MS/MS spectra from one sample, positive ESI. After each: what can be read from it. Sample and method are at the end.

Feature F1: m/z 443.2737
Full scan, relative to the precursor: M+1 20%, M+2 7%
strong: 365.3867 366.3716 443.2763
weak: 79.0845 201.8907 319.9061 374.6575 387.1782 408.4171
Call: Tentative composition C22H44KO6+. This ion alone may not settle the call. Some main peaks are unassigned, so the spectrum may be mixed. Eluted at 304 s. Energy setting: 27.

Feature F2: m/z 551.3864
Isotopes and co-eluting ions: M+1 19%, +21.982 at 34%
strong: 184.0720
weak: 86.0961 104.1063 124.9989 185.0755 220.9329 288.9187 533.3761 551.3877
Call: Ion formula C28H57NO7P+; adduct and structure open. Likely class: Glycerophospholipids. The selected precursor is its M+1 isotope peak. Eluted at 304 s. Energy setting: 27.

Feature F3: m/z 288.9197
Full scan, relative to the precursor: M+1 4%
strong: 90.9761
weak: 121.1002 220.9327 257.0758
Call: Likely inorganic or metal-containing ion. Eluted at 304 s. Energy setting: 27.

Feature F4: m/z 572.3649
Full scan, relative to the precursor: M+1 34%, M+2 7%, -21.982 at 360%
strong: 146.9807 [C2H5NaO4P+] 367.3177 513.2914 [C25H47NaO7P+ (loss of C3H9N)] 572.3638 [C28H56NNaO7P+ precursor]
weak: 86.0959 [C5H12N+] 89.0593 120.8929 133.0849 313.9820 389.3019 405.7875 405.8227 513.2502
Call: Likely formula C28H56NO7P ([M+Na]+, ion C28H56NNaO7P+). Eluted at 304 s. Energy setting: 27.

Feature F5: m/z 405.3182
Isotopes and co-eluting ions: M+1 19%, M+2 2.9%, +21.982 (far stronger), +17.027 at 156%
strong: 95.0850 [C7H11+] 313.2715 [C19H37O3+ (loss of C3H8O3)]
weak: 75.0437 [C3H7O2+] 80.9473 81.0695 [C6H9+] 83.0851 [C6H11+] 85.1007 [C6H13+] 97.1006 [C7H13+] 109.1005 [C8H13+] 123.1160 [C9H15+] 131.0695 [C6H11O3+] 137.1313 [C10H17+] 239.2351 [C16H31O+] 257.2454 [C16H33O2+] 337.2317 361.3378 377.3328 387.3071 [C22H43O5+ (loss of H2O)]
Call: [M+H]+ of C22H44O6; a weak lead is [3-(2,3-dihydroxypropoxy)-2-hydroxypropyl] hexadecanoate, CCCCCCCCCCCCCCCC(=O)OCC(O)COCC(O)CO or something close to it. Likely class: Glycerolipids. Eluted at 304 s. Energy setting: 27.
Candidates for C22H44O6 [M+H]+, with the chance of each: 29% [3-(2,3-dihydroxypropoxy)-2-hydroxypropyl] hexadecanoate, CCCCCCCCCCCCCCCC(=O)OCC(O)COCC(O)CO; 3% CCCCCCCCCCCCCCCC(=O)OC(CO)COCC(O)CO (in silico); 68% something else

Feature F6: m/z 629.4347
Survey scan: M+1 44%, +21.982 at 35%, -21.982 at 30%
strong: 629.4343 [C36H62NaO7+ precursor]
weak: 89.0593 98.9238 126.0172 133.0850 134.0882 181.8221 220.9321 225.1077 [C10H18NaO4+] 288.9195 317.2063 [C18H30NaO3+] 335.2171 395.9359 396.1275 408.9828 425.2792 499.3361 [C29H48NaO5+] 611.4199 [C36H60NaO6+ (loss of H2O)]
Call: Tentative composition C36H62NaO7+. This ion alone may not settle the call. Eluted at 305 s. Energy setting: 27.

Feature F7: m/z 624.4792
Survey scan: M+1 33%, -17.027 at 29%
strong: 81.0694 [C6H9+] 87.0434 [C4H7O2+] 125.0950 [C8H13O+] 226.9497 277.2144 [C18H29O2+] 293.2094 [C18H29O3+] 475.3400 571.4324 [C36H59O5+ (loss of 2 H2O + NH3)] 589.4426 [C36H61O6+ (loss of H2O + NH3)]
weak: 95.0849 [C7H11+] 97.1005 [C7H13+] 109.1003 [C8H13+] 121.1001 [C9H13+] 135.1161 [C10H15+] 159.1157 [C12H15+] 189.1103 [C9H17O4+] 211.1313 [C12H19O3+] 526.3707 [C29H52NO7+ (loss of C7H14)]
Call: Ion formula C36H66NO7+; adduct and structure open. This scan alone may not settle the call. Eluted at 305 s. Energy setting: 27.

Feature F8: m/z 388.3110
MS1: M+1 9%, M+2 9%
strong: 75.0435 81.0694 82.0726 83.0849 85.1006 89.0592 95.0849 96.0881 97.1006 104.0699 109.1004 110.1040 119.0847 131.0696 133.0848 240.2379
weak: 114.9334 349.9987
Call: Tentative composition C22H43O5+. The selected precursor is its M+1 isotope peak. Eluted at 305 s. Energy setting: 27.

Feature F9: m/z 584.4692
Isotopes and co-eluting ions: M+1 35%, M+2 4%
strong: 89.0592 [C4H9O2+] 133.0851 [C6H13O3+] 177.1109 [C8H17O4+] 371.2250 [C16H35O9+]
weak: 87.0437 [C4H7O2+] 98.8641 103.0383 148.8230 148.8313 148.8440 148.8544 195.1220 216.1715 239.1477 283.1723 327.2004 [C14H31O8+] 431.3294 526.2864
Call: [M+NH4]+ of C30H62O9; a weak lead is CCCCCCCCCCCCCCOCCOCCOCCOCCOCCOCCOCCOCCO or something close to it. Eluted at 305 s. Energy setting: 27.
Candidates for C30H62O9 [M+NH4]+, with the chance of each: 59% CCCCCCCCCCCCCCOCCOCCOCCOCCOCCOCCOCCOCCO; 41% something else

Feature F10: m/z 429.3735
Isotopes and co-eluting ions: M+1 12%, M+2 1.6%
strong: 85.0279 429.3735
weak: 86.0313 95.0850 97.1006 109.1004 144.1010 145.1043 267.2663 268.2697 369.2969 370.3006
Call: Precursor loses C3H9N to 370.3006. Low-mass fragments fit 85.0279 C4H5O2+. Candidate ion formulas, none certain: C29H49O2+ 0.25. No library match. Eluted at 306 s. Energy setting: 27.

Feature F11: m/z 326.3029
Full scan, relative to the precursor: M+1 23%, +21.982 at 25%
strong: 83.0851 [C6H11+] 95.0851 [C7H11+] 97.1006 [C7H13+] 121.1004 [C9H13+] 135.1161 [C10H15+] 308.2926 [C20H38NO+ (loss of H2O)] 309.2764 [C20H37O2+ (loss of NH3)] 326.3026 [C20H40NO2+ precursor]
weak: 81.0695 [C6H9+] 93.0694 [C7H9+] 107.0848 [C8H11+] 109.1004 [C8H13+] 111.1163 [C8H15+] 123.1160 [C9H15+] 149.1315 [C11H17+] 163.1468 [C12H19+] 247.2399 [C18H31+ (loss of C2H9NO2)] 265.2512 [C18H33O+ (loss of C2H7NO)]
Call: Tentatively the lipid NAE 18:1 (C20H39NO2, [M+H]+). Eluted at 306 s. Energy setting: 27.

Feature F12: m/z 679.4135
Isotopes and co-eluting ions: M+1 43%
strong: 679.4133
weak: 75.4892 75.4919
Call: Ion formula C39H60NaO8+; adduct and structure open. This ion alone may not settle the call. Eluted at 307 s. Energy setting: 27.

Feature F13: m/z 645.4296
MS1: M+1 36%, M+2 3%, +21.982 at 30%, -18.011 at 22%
strong: 263.1232 [C13H20NaO4+] 645.4283 [C36H62NaO8+ precursor]
weak: 89.0592 133.0849 177.1106 191.1031 [C10H16NaO2+] 195.0978 [C9H16NaO3+] 221.1127 [C11H18NaO3+] 225.1080 [C10H18NaO4+] 247.1289 [C13H20NaO3+] 279.1171 317.2068 319.2219 [C18H32NaO3+] 333.2014 351.2116 443.3101 473.3202 627.4161 [C36H60NaO7+ (loss of H2O)]
Call: Tentative composition C36H62NaO8+. Eluted at 308 s. Energy setting: 27.

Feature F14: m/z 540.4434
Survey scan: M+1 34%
strong: 89.0592 133.0850 177.1109 327.1988 [C14H31O8+]
weak: 87.0435 131.0695 195.1209 200.9507 221.1366 239.1474 [C10H23O6+] 283.1729 [C12H27O7+] 385.4657 406.1568 484.7217
Call: [M+NH4]+ of C28H58O8; a weak lead is CCCCCCCCCCCCCCOCCOCCOCCOCCOCCOCCOCCO or something close to it. Likely class: Organooxygen compounds. Eluted at 308 s. Energy setting: 27.
Candidates for C28H58O8 [M+NH4]+, with the chance of each: 60% CCCCCCCCCCCCCCOCCOCCOCCOCCOCCOCCOCCO; 40% something else

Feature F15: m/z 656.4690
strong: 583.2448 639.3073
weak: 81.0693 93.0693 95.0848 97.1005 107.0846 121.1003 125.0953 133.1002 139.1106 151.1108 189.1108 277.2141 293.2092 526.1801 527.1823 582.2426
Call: Low-mass fragments fit 121.1003 C9H13+, 95.0848 C7H11+, 81.0693 C6H9+. No formula scored well. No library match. The spectrum may be mixed. Eluted at 308 s. Energy setting: 27.

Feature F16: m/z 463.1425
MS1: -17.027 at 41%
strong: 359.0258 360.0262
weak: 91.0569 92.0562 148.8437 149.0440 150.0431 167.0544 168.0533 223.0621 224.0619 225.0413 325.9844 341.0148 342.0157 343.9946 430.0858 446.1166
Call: Likely siloxane background ion. This scan alone may not settle the call. Eluted at 308 s. Energy setting: 27.

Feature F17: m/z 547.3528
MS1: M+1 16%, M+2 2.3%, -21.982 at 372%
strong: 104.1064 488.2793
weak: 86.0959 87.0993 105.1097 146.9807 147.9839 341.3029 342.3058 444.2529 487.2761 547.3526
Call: Ion formula C26H54NNaO7P+; adduct and structure open. The selected precursor is its M+1 isotope peak. Eluted at 309 s. Energy setting: 27.

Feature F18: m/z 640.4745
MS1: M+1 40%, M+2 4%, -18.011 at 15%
strong: 81.0695 [C6H9+] 93.0695 [C7H9+] 95.0850 [C7H11+] 97.1008 [C7H13+] 99.0798 [C6H11O+] 109.1005 [C8H13+] 121.1005 [C9H13+] 125.0953 [C8H13O+] 133.1006 [C10H13+] 135.1163 [C10H15+] 139.1108 [C9H15O+] 151.1106 [C10H15O+] 161.1317 [C12H17+] 277.2141 [C18H29O2+] 279.2307 [C18H31O2+] 293.2087 [C18H29O3+] 513.2914 572.3649
Call: Tentative composition C36H66NO8+. Eluted at 310 s. Energy setting: 27.

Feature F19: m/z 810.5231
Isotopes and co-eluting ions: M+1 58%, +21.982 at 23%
strong: 184.0720 [C5H15NO4P+]
weak: 86.0958 104.1062 124.9988 810.5233 [C44H77NO10P+ precursor]
Call: Likely formula C44H76NO10P ([M+H]+, ion C44H77NO10P+). Likely class: Glycerophospholipids. Eluted at 310 s. Energy setting: 27.
Candidates, with the chance of each: 4% CCCCCCCCCCCCCCCC(=O)OCC(COP(=O)([O-])OCC[N+](C)(C)C)OC(=O)CCCC=CCC1C=CC(=O)C1=CC1OC1CCCCC as [M+H]+; 3% CCCCCC=CC=CC(=O)CCCCCCCC(=O)OC(COC(=O)CCCCCCCCc1oc(CCC)c(C)c1C)COP(=O)(O)OCC[N+](C)(C)C as [M+H]+; 3% CCC=CCC(O)C=CC=CCCCCCCCC(=O)OC(COC(=O)CCCCCCCCc1oc(CCC)c(C)c1C)COP(=O)(O)OCC[N+](C)(C)C as [M+H]+; 3% CCC=CCC(O)C=CC=CCCCCCCCC(=O)OCC(COP(=O)(O)OCC[N+](C)(C)C)OC(=O)CCCCCCCCc1oc(CCC)c(C)c1C as [M+H]+; 87% something else

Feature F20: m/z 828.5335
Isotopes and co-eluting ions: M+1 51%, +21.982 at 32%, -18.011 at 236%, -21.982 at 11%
strong: 184.0720 [C5H15NO4P+]
weak: 86.0959 89.0594 107.9178 124.9988 269.7025 361.3677 391.1229 424.2778 481.3554 546.8113 588.1373 645.4639 657.0603
Call: [M+H]+ of C44H78NO11P; a weak lead is CCCCCC=CCC1C(=CC2OC2CCCC(=O)OC(COC(=O)CCCCCCCCCCCCCCC)COP(=O)([O-])OCC[N+](C)(C)C)C(=O)CC1O or something close to it. Eluted at 310 s. Energy setting: 27.
Candidates for C44H78NO11P [M+H]+, with the chance of each: 42% CCCCCC=CCC1C(=CC2OC2CCCC(=O)OC(COC(=O)CCCCCCCCCCCCCCC)COP(=O)([O-])OCC[N+](C)(C)C)C(=O)CC1O; 4% CCCCCCC=CCCCCCCCC(=O)OCC(COP(=O)([O-])OCC[N+](C)(C)C)OC(=O)CCCC=CCC1C(O)CC(=O)C1C=CC(O)CCCCC; 4% CCCCCCC=CCCCCCCCC(=O)OC(COC(=O)CCCC=CCC1C(O)CC(=O)C1C=CC(O)CCCCC)COP(=O)([O-])OCC[N+](C)(C)C; 50% something else

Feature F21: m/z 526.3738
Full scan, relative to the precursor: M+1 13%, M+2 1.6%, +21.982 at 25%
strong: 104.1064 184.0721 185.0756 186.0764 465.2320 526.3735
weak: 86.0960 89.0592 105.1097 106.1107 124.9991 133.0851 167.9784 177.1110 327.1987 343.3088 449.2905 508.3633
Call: Precursor loses H2O to 508.3633. Low-mass fragments fit 104.1064 C5H14NO+, 89.0592 C4H9O2+. Possible markers: 104.1064 (choline). No formula scored well. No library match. Eluted at 310 s. Energy setting: 27.

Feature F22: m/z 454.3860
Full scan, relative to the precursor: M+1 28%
strong: 85.0280 [C4H5O2+] 454.3858 [C27H52NO4+ precursor]
weak: 97.1005 121.1005 135.1159 144.1008 157.0484 241.1416 255.1574 269.1722 275.2719 283.1887 293.2820 [C20H37O+] 297.2035 311.2191 325.2351 339.2509 395.3126 [C24H43O4+ (loss of C3H9N)]
Call: Tentatively the lipid CAR 20:1 (C27H52NO4, [M]+). Eluted at 311 s. Energy setting: 27.

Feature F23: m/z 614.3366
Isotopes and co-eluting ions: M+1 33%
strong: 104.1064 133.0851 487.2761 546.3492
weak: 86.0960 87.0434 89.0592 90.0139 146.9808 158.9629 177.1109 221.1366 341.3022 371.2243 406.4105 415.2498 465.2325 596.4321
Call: Low-mass fragments fit 104.1064 C5H14NO+, 89.0592 C4H9O2+, 86.0960 C5H12N+. Possible markers: 104.1064 (choline), 89.0592 (polyethylene glycol unit). Candidate ion formulas, none certain: C27H52NO14+ 0.39. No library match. Eluted at 312 s. Energy setting: 27.

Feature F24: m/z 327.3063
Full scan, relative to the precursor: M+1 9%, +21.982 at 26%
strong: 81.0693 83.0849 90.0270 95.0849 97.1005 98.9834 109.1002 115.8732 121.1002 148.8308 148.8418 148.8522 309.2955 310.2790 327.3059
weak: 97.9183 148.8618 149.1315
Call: Precursor loses NH3 to 310.2790, H2O to 309.2955. Low-mass fragments fit 149.1315 C11H17+, 97.1005 C7H13+, 95.0849 C7H11+, 83.0849 C6H11+, 81.0693 C6H9+. No formula scored well. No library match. Eluted at 312 s. Energy setting: 27.

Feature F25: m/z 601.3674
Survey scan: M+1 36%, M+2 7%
strong: 203.0512 [C6H12NaO6+] 541.3463 [C31H50NaO6+ (loss of C2H4O2)] 601.3671 [C33H54NaO8+ precursor]
weak: 81.0694 133.0851 201.0356
Call: Likely formula C33H54O8 ([M+Na]+, ion C33H54NaO8+). Eluted at 313 s. Energy setting: 27.

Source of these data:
Source: Helicoverpa armigera
Mass spectrometer: Thermo Fusion Tribrid Orbitrap
Study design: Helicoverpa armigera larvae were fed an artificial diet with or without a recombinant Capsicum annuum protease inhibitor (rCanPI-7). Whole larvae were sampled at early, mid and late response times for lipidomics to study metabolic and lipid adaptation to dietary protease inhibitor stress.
Sample metadata: treatment: artificial diet with rCanPI-7 protease inhibitor; material: whole larvae; medium: artificial diet; method: positive mode; time: mid response (12-24 h)
Dataset: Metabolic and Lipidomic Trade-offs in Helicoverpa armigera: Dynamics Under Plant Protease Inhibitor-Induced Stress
